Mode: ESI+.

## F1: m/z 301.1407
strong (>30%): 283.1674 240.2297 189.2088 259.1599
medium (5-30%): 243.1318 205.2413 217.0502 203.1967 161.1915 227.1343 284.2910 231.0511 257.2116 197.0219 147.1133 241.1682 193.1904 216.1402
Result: Composition C16H22NaO4+; not identified further. A better scan would help confirm this. Much of the strong signal is not assigned to this ion. tR 12.1 min.

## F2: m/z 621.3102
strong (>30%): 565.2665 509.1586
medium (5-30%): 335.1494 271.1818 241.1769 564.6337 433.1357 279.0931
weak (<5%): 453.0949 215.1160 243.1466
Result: Composition C33H51O7P2+; not identified further. A better scan would help confirm this. tR 12.3 min.

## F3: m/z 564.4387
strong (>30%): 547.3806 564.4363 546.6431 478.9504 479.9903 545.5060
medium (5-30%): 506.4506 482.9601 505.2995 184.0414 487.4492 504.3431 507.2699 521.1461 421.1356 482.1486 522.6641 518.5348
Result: Composition C30H63NO6P+; not identified further. A better scan would help confirm this. Much of the strong signal is not assigned to this ion. tR 12.4 min.

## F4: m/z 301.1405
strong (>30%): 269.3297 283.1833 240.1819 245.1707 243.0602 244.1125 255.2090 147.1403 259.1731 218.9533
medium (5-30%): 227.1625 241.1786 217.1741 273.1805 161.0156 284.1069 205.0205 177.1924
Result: Tentative composition C16H22NaO4+. A better scan would help confirm this. Much of the strong signal is not assigned to this ion. tR 12.5 min.

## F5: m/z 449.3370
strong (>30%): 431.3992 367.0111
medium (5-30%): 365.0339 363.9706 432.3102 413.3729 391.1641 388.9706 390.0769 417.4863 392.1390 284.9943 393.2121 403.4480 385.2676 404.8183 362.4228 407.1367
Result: Tentative composition C26H45N2O4+. A better scan would help confirm this. Much of the strong signal is not assigned to this ion. tR 12.5 min.

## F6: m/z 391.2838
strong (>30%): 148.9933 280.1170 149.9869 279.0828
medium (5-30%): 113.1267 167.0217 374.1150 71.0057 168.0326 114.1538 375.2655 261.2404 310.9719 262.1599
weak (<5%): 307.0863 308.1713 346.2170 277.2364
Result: Tentative composition C24H39O4+. A better scan would help confirm this. Much of the strong signal is not assigned to this ion. tR 12.5 min.

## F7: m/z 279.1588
strong (>30%): 149.0233 [C8H5O3+]
weak (<5%): 95.0851 262.1791 220.9723
Result: C16H23O4+; most likely C16H22O4 as [M+H]+. No structure assigned. Likely class: Benzene and substituted derivatives. tR 12.5 min.
Possible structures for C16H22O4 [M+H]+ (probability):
- Dibutyl phthalate, CCCCOC(=O)c1ccccc1C(=O)OCCCC, p=0.30
- Diisobutyl phthalate, CC(C)COC(=O)c1ccccc1C(=O)OCC(C)C, p=0.11
- MEHP, CCCCC(CC)COC(=O)c1ccccc1C(=O)O, p=0.07
- Octyl hydrogen phthalate, CCCCCCCCOC(=O)c1ccccc1C(=O)O, p=0.05
- none of these, p=0.47

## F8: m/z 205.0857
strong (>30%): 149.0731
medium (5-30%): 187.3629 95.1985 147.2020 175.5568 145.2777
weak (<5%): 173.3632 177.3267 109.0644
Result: Tentative composition C12H13O3+. A better scan would help confirm this. Much of the strong signal is not assigned to this ion. tR 12.6 min.

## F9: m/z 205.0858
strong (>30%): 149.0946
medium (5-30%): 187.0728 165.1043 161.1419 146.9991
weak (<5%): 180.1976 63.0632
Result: Tentative composition C12H13O3+. A better scan would help confirm this. Much of the strong signal is not assigned to this ion. tR 12.8 min.

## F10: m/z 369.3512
strong (>30%): 369.3513 [C27H45+ precursor]
medium (5-30%): 128.9534 161.1325 [C12H17+] 147.1168 [C11H15+] 135.1167 [C10H15+] 243.2108 [C18H27+] 175.1479 [C13H19+] 149.1325 [C11H17+] 109.1010 [C8H13+] 259.2419 [C19H31+]
weak (<5%): 257.2265 [C19H29+] 189.1640 [C14H21+] 95.0852 [C7H11+] 215.1794 [C16H23+] 203.1791 [C15H23+] 287.2729 [C21H35+] 233.2263 [C17H29+] 123.1168 [C9H15+]
Result: Tentatively Cholesterol, CC(C)CCCC(C)C1CCC2C3CC=C4CC(O)CCC4(C)C3CCC12C (C27H46O, [M+H-H2O]+). Likely class: Steroids and steroid derivatives. tR 12.8 min.
Possible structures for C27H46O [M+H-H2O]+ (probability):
- Cholesterol, CC(C)CCCC(C)C1CCC2C3CC=C4CC(O)CCC4(C)C3CCC12C, p=0.61
- none of these, p=0.39

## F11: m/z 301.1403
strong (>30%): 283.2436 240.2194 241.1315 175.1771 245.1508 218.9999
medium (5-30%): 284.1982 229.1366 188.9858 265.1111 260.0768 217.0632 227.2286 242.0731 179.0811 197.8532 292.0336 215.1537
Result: Tentative composition C16H22NaO4+. This ion alone may not settle the call. Much of the strong signal is not assigned to this ion. tR 13.0 min.

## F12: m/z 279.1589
strong (>30%): 149.0233 [C8H5O3+]
weak (<5%): 220.9700
Result: C16H23O4+; most likely C16H22O4 as [M+H]+. No structure assigned. Likely class: Benzene and substituted derivatives. tR 13.1 min.
Possible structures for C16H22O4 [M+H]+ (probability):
- Dibutyl phthalate, CCCCOC(=O)c1ccccc1C(=O)OCCCC, p=0.29
- Diisobutyl phthalate, CC(C)COC(=O)c1ccccc1C(=O)OCC(C)C, p=0.07
- Octyl hydrogen phthalate, CCCCCCCCOC(=O)c1ccccc1C(=O)O, p=0.05
- none of these, p=0.59

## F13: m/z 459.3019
strong (>30%): 347.1766 [C20H28O3P+] 291.1143 [C16H20O3P+]
medium (5-30%): 403.2390 [C24H36O3P+]
weak (<5%): 235.0518 128.9532
Result: Tentative composition C28H44O3P+. Likely class: Benzene and substituted derivatives. tR 13.1 min.
Possible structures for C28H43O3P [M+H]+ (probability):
- bis(2,4-ditert-butylphenyl) hydrogen phosphite, CC(C)(C)c1ccc(OP(O)Oc2ccc(C(C)(C)C)cc2C(C)(C)C)c(C(C)(C)C)c1, p=0.45
- none of these, p=0.55

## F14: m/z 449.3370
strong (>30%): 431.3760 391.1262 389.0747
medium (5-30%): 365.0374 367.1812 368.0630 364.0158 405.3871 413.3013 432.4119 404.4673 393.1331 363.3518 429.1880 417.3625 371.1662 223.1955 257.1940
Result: Tentative composition C26H45N2O4+. A better scan would help confirm this. Much of the strong signal is not assigned to this ion. tR 13.3 min.

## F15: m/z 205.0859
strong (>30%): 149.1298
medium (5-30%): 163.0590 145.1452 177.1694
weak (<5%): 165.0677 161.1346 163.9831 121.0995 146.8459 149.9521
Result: Tentative composition C12H13O3+. A better scan would help confirm this. Much of the strong signal is not assigned to this ion. tR 13.3 min.

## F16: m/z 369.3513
strong (>30%): 369.3514 [C27H45+ precursor]
medium (5-30%): 161.1326 [C12H17+] 128.9535 147.1169 [C11H15+] 135.1169 [C10H15+] 175.1481 [C13H19+] 109.1010 [C8H13+] 243.2110 [C18H27+] 259.2423 [C19H31+] 149.1326 [C11H17+]
weak (<5%): 189.1638 [C14H21+] 203.1793 [C15H23+] 257.2265 [C19H29+] 95.0853 [C7H11+] 215.1795 [C16H23+] 287.2731 [C21H35+] 233.2265 [C17H29+] 163.1481 [C12H19+]
Result: Tentatively Cholesterol, CC(C)CCCC(C)C1CCC2C3CC=C4CC(O)CCC4(C)C3CCC12C (C27H46O, [M+H-H2O]+). Likely class: Steroids and steroid derivatives. tR 13.3 min.
Possible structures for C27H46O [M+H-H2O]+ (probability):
- Cholesterol, CC(C)CCCC(C)C1CCC2C3CC=C4CC(O)CCC4(C)C3CCC12C, p=0.61
- none of these, p=0.39

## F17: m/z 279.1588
strong (>30%): 149.0233 [C8H5O3+]
weak (<5%): 220.9702 262.1786
Result: C16H23O4+; most likely C16H22O4 as [M+H]+. No structure assigned. Likely class: Benzene and substituted derivatives. tR 13.5 min.
Possible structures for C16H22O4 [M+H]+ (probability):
- Dibutyl phthalate, CCCCOC(=O)c1ccccc1C(=O)OCCCC, p=0.30
- Diisobutyl phthalate, CC(C)COC(=O)c1ccccc1C(=O)OCC(C)C, p=0.11
- MEHP, CCCCC(CC)COC(=O)c1ccccc1C(=O)O, p=0.08
- Octyl hydrogen phthalate, CCCCCCCCOC(=O)c1ccccc1C(=O)O, p=0.05
- none of these, p=0.46

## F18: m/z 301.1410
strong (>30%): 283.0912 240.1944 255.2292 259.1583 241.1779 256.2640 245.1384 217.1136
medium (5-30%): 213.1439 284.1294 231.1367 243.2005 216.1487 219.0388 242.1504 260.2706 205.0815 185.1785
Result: Tentative composition C16H22NaO4+. A better scan would help confirm this. Much of the strong signal is not assigned to this ion. tR 13.6 min.

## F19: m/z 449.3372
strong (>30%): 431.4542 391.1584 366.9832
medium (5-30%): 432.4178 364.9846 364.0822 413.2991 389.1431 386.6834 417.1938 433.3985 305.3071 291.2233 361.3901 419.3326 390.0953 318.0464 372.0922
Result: Tentative composition C26H45N2O4+. A better scan would help confirm this. Much of the strong signal is not assigned to this ion. tR 13.7 min.

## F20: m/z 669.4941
strong (>30%): 486.4279 [C30H57NNaO2+] 610.4197 [C32H62NNaO6P+]
medium (5-30%): 146.9818 [C2H5NaO4P+]
weak (<5%): 669.5006 [C35H71N2NaO6P+ precursor] 464.4468 446.4350
Result: Tentatively the lipid SM 30:1;O2 (C35H71N2O6P, [M+Na]+). tR 13.7 min.

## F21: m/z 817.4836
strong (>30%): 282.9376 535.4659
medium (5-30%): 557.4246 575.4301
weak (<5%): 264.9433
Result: Tentative composition C40H75NaO13P+. A better scan would help confirm this. Much of the strong signal is not assigned to this ion. tR 13.8 min.

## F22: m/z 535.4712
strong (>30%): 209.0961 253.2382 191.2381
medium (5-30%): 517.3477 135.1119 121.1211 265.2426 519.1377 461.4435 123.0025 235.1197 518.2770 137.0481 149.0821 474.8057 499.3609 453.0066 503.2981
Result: Composition C34H63O4+; not identified further. A better scan would help confirm this. tR 14.0 min.

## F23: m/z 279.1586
strong (>30%): 149.0233 [C8H5O3+]
weak (<5%): 220.9716 262.1804
Result: C16H23O4+; most likely C16H22O4 as [M+H]+. No structure assigned. Likely class: Benzene and substituted derivatives. tR 14.0 min.
Possible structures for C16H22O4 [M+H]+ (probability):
- Dibutyl phthalate, CCCCOC(=O)c1ccccc1C(=O)OCCCC, p=0.30
- Diisobutyl phthalate, CC(C)COC(=O)c1ccccc1C(=O)OCC(C)C, p=0.11
- MEHP, CCCCC(CC)COC(=O)c1ccccc1C(=O)O, p=0.07
- Octyl hydrogen phthalate, CCCCCCCCOC(=O)c1ccccc1C(=O)O, p=0.05
- none of these, p=0.47

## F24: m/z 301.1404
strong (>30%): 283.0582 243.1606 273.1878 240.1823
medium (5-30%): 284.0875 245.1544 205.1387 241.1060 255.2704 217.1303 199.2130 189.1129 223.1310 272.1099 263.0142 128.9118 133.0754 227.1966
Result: Tentative composition C16H22NaO4+. Much of the strong signal is not assigned to this ion. tR 14.1 min.

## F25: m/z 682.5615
strong (>30%): 502.4298 264.1710 [C16H24O3+•] 520.4554 [C29H62NO6+]
medium (5-30%): 504.5526
weak (<5%): 490.5137 256.1711
Result: Composition C40H76NO7+; not identified further. Likely class: Sphingolipids. A better scan would help confirm this. tR 14.3 min.

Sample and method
Sample origin: Homo sapiens
MS platform: LTQ Velos ETD
Study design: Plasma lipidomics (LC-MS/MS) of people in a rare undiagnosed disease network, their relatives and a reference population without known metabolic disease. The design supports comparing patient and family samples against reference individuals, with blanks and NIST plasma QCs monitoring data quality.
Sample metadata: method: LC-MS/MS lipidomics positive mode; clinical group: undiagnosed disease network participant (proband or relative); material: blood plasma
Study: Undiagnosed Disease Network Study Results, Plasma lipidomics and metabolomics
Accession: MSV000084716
